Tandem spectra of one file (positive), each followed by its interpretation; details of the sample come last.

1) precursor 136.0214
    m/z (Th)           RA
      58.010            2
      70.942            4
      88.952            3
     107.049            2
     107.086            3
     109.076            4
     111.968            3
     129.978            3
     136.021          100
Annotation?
Likely inorganic or metal-containing ion. Retention time: 403 s.

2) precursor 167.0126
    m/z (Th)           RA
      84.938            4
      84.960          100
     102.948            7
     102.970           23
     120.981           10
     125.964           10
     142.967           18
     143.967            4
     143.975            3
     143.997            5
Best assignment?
Likely inorganic or metal-containing ion. Retention time: 392 s.

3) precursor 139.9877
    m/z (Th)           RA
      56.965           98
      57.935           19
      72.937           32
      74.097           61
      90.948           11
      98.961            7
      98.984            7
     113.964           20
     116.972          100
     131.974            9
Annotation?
Likely inorganic or metal-containing ion. Retention time: 388 s.

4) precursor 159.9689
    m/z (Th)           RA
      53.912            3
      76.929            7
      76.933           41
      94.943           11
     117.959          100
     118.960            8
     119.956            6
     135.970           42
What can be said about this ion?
Likely inorganic or metal-containing ion. Retention time: 414 s.

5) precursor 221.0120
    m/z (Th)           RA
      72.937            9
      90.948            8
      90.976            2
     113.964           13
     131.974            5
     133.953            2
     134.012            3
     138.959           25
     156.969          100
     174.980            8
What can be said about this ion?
Likely inorganic or metal-containing ion. Retention time: 409 s.

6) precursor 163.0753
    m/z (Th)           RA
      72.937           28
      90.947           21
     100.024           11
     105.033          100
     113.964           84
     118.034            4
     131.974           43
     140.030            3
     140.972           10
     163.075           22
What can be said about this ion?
Composition C10H11O2+; not identified further. Much of the strong signal is not assigned to this ion. Retention time: 393 s.

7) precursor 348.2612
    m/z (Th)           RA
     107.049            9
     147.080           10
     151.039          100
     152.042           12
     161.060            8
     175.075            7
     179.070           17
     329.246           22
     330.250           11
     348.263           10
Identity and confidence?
Best ion formula, uncertain: C22H35O3+. The selected precursor is its M+1 isotope peak. Retention time: 407 s.

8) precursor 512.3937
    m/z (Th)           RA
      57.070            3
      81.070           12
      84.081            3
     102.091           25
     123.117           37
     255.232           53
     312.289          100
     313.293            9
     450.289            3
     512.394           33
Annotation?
Likely formula C29H53NO6 ([M+H]+, ion C29H54NO6+). Retention time: 397 s.
Structure candidates for C29H53NO6 [M+H]+, most likely first: CCCCCCCCCCCCCC(=O)OCCN1C(C)(C)CC(OC(=O)CCC(=O)O)CC1(C)C (in silico) (0.17); not listed (0.83)
Fragment ions: m/z 81.070 C6H9+; m/z 102.091 C5H12NO+; m/z 123.117 C9H15+; m/z 255.232 C16H31O2+; m/z 312.289 C19H38NO2+; m/z 512.394 C29H54NO6+ precursor

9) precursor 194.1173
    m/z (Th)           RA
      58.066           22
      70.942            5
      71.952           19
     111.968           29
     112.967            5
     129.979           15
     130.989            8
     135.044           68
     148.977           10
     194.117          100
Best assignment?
Tentatively (4-carboxyphenyl)methyl-trimethylazanium, C[N+](C)(C)Cc1ccc(C(=O)O)cc1 (C11H16NO2, [M]+). Retention time: 402 s.
Structure candidates for C11H16NO2 [M]+, most likely first: (4-carboxyphenyl)methyl-trimethylazanium, C[N+](C)(C)Cc1ccc(C(=O)O)cc1 (0.53); not listed (0.47)
Fragment ions: m/z 58.066 C3H8N+; m/z 135.044 C8H7O2+ (C3H9N lost); m/z 194.117 C11H16NO2+ precursor

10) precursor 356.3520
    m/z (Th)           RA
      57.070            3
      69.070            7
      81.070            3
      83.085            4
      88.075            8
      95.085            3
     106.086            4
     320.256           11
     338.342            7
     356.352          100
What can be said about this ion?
Best ion formula, uncertain: C22H46NO2+. Retention time: 394 s.
Structure candidates for C22H45NO2 [M+H]+, most likely first: n-oleyldiethanolamine, CCCCCCCCC=CCCCCCCCCN(CCO)CCO (0.08); not listed (0.92)
Fragment ions: m/z 57.070 C4H9+; m/z 69.070 C5H9+; m/z 81.070 C6H9+; m/z 83.085 C6H11+; m/z 88.075 C4H10NO+; m/z 95.085 C7H11+; m/z 106.086 C4H12NO2+; m/z 338.342 C22H44NO+ (H2O lost); m/z 356.352 C22H46NO2+ precursor

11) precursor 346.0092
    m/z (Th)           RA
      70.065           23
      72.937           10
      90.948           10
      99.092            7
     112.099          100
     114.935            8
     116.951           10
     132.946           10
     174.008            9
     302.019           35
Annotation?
Reads as iron adduct ion (FeC10H14N2O8+). Retention time: 399 s.

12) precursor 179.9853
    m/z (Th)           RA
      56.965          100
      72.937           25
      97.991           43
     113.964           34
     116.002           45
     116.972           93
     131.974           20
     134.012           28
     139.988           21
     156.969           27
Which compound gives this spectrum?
Likely inorganic or metal-containing ion. Retention time: 404 s.

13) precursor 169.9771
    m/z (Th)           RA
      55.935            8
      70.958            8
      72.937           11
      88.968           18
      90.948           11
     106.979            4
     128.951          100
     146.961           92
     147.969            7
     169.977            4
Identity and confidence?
Likely inorganic or metal-containing ion. Retention time: 410 s.

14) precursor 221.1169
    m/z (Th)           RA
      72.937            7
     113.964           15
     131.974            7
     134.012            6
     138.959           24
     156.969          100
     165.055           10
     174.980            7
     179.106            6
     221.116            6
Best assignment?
Likely formula C13H16O3 ([M+H]+, ion C13H17O3+). Much of the strong signal is not assigned to this ion. Retention time: 385 s.

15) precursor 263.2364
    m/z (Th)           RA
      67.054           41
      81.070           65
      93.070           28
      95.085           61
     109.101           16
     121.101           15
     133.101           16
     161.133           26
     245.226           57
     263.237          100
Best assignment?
Composition C18H31O+; not identified further. Likely class: Fatty Acyls. Retention time: 416 s.
Fragment ions: m/z 67.054 C5H7+; m/z 81.070 C6H9+; m/z 93.070 C7H9+; m/z 95.085 C7H11+; m/z 109.101 C8H13+; m/z 121.101 C9H13+; m/z 133.101 C10H13+; m/z 161.133 C12H17+; m/z 245.226 C18H29+ (H2O lost); m/z 263.237 C18H31O+ precursor

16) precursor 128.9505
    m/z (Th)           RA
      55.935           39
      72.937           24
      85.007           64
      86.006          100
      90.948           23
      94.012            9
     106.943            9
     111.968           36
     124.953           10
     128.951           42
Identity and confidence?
Likely inorganic or metal-containing ion. Retention time: 416 s.

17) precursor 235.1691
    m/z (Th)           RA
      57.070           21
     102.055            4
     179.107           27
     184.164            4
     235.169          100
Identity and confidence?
Likely formula C15H22O2 ([M+H]+, ion C15H23O2+). Retention time: 379 s.
Structure candidates for C15H22O2 [M+H]+, most likely first: 3,5-Ditert-butyl-4-hydroxybenzaldehyde, CC(C)(C)c1cc(C=O)cc(C(C)(C)C)c1O (0.33); 3,5-Di-tert-butylsalicylaldehyde, CC(C)(C)c1cc(C=O)c(O)c(C(C)(C)C)c1 (0.09); 1-(4-butoxyphenyl)pentan-1-one, CCCCOc1ccc(C(=O)CCCC)cc1 (0.08); not listed (0.50)
Fragment ions: m/z 57.070 C4H9+; m/z 179.107 C11H15O2+ (C4H8 lost); m/z 235.169 C15H23O2+ precursor

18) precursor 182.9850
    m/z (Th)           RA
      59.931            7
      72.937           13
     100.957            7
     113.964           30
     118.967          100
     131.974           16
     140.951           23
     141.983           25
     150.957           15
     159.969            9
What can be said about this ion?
Likely inorganic or metal-containing ion. Retention time: 390 s.

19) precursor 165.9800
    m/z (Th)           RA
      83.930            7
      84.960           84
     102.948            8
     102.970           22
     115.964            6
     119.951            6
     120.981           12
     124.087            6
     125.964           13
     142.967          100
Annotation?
Likely inorganic or metal-containing ion. Retention time: 401 s.

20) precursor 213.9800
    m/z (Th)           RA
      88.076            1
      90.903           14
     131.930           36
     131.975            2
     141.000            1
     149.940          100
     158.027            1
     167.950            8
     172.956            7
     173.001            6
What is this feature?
Likely inorganic or metal-containing ion. Retention time: 392 s.

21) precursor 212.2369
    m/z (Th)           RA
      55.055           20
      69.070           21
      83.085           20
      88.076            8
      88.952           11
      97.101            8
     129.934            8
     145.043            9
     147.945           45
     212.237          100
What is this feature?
Composition C14H30N+; not identified further. Retention time: 381 s.

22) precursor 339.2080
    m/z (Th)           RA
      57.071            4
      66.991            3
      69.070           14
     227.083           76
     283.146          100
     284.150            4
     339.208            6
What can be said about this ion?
Precursor loses C4H8 to 283.146. Fragments with one fitting formula: 69.070 C5H9+. Candidate ion formulas, none certain: C19H32O3P+ (score 0.16, explains 80%); C20H32ClO2+ (score 0.09, explains 80%). Retention time: 406 s.

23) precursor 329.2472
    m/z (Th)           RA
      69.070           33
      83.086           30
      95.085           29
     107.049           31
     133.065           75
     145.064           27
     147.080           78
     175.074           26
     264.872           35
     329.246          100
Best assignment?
Tentatively Ginkgolic acid, CCCCCCC=CCCCCCCCc1cccc(O)c1C(=O)O or a related isomer (C22H34O3, [M+H-H2O]+). Retention time: 406 s.
Structure candidates for C22H34O3 [M+H-H2O]+, most likely first: Ginkgolic acid, CCCCCCC=CCCCCCCCc1cccc(O)c1C(=O)O (0.55); 3,4-Dihydro-8-hydroxy-3-tridecyl-1H-2-benzopyran-1-one, CCCCCCCCCCCCCC1Cc2cccc(O)c2C(=O)O1 (0.04); not listed (0.41)
Fragment ions: m/z 69.070 C5H9+; m/z 83.086 C6H11+; m/z 95.085 C7H11+; m/z 107.049 C7H7O+; m/z 133.065 C9H9O+; m/z 145.064 C10H9O+; m/z 147.080 C10H11O+; m/z 175.074 C11H11O2+; m/z 329.246 C22H33O2+ precursor

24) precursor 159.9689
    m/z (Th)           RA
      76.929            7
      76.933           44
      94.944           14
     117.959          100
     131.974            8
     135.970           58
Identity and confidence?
Likely inorganic or metal-containing ion. Retention time: 382 s.

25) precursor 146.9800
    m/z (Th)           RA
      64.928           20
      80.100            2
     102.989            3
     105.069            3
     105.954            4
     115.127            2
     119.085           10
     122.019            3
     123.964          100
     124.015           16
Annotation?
Likely inorganic or metal-containing ion. A better scan would help confirm this. Retention time: 383 s.

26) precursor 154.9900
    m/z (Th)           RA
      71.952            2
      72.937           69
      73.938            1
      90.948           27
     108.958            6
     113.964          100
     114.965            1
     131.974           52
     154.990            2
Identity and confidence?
Likely inorganic or metal-containing ion. Retention time: 392 s.

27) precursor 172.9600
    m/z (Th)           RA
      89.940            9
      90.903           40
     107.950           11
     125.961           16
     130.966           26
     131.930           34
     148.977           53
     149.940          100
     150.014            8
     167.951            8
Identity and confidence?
Likely inorganic or metal-containing ion. Retention time: 384 s.

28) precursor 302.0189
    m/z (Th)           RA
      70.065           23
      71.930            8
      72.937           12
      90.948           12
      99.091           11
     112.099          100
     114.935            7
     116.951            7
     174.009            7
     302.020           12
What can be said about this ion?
Fragments with one fitting formula: 99.091 C5H11N2+, 70.065 C4H8N+. Often a marker: 70.065 (proline immonium); isomers are possible. Retention time: 398 s.

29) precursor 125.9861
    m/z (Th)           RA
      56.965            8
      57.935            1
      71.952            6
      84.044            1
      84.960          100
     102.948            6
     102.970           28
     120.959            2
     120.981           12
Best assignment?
Reads as calcium adduct ion (CaC3H4NO2+). Retention time: 398 s.

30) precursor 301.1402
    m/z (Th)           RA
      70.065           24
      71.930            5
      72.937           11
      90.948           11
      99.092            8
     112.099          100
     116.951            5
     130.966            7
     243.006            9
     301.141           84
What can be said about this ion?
Fragments with one fitting formula: 99.092 C5H11N2+, 70.065 C4H8N+. Often a marker: 70.065 (proline immonium); isomers are possible. Retention time: 405 s.

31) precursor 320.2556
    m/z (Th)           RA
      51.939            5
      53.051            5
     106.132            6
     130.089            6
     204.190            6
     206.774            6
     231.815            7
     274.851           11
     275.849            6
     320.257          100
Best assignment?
Composition C18H35NNaO2+; not identified further. Another ion of the same compound would help confirm this. Retention time: 391 s.

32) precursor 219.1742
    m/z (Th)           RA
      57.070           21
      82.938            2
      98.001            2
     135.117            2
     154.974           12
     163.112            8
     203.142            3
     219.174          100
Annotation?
Likely formula C15H22O ([M+H]+, ion C15H23O+). Retention time: 395 s.
Structure candidates, most likely first: 3,5-Di-tert-butylbenzaldehyde, CC(C)(C)c1cc(C=O)cc(C(C)(C)C)c1 as [M+H]+ (0.35); 3,5-Di-tert-butyl-4-hydroxybenzyl alcohol, CC(C)(C)c1cc(CO)cc(C(C)(C)C)c1O as [M+H-H2O]+ (0.08); not listed (0.57)
Fragment ions: m/z 57.070 C4H9+; m/z 135.117 C10H15+ (C5H8O lost); m/z 163.112 C11H15O+ (C4H8 lost); m/z 203.142 C14H19O+ (CH4 lost); m/z 219.174 C15H23O+ precursor

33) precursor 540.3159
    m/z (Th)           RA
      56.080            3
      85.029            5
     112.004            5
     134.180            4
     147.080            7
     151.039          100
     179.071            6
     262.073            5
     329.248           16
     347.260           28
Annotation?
Best ion formula, uncertain: C28H46NO9+. Likely class: Organooxygen compounds. Retention time: 408 s.
Fragment ions: m/z 85.029 C4H5O2+; m/z 147.080 C10H11O+; m/z 151.039 C8H7O3+; m/z 179.071 C10H11O3+; m/z 329.248 C22H33O2+; m/z 347.260 C25H33N+•

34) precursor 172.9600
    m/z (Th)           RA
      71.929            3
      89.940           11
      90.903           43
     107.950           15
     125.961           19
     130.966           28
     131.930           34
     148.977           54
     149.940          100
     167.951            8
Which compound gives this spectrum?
Likely inorganic or metal-containing ion. Retention time: 415 s.

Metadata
Species: Homo sapiens
MS platform: Q Exactive
Study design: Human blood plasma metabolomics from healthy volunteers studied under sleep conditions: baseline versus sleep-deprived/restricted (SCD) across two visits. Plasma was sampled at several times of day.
Method: C18 positive mode Q Exactive
Extract: methanol-water (4:1)
Sampling clock time: 23:15
Clinical group: sleep deprivation
Material: blood plasma
Time: Visit1
Study: ONR Primary - Human-Plasma
Tags: GNPS, metabolomics, sleep, humans
